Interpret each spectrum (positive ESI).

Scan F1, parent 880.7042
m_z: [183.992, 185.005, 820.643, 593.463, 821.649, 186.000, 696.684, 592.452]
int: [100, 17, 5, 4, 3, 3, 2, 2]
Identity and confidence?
Ion formula probably C52H97NO7P+. The selected precursor is its M+2 isotope peak. Confidence 0.64. RT = 23.8 min

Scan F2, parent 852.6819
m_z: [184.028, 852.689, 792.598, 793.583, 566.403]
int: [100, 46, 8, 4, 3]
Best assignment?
Ion formula probably C50H95NO7P+. A better scan would help confirm this. Confidence 0.71. RT = 23.8 min.
Assigned peaks: m/z 852.689 precursor | m/z 184.028 C8H9O3P+•

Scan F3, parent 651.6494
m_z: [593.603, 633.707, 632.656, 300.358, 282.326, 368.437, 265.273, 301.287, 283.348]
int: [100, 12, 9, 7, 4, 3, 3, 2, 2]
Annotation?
Reads as inorganic or metal-containing ion. Confidence 0.65. RT = 23.8 min

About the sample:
Sample origin: Homo sapiens
Study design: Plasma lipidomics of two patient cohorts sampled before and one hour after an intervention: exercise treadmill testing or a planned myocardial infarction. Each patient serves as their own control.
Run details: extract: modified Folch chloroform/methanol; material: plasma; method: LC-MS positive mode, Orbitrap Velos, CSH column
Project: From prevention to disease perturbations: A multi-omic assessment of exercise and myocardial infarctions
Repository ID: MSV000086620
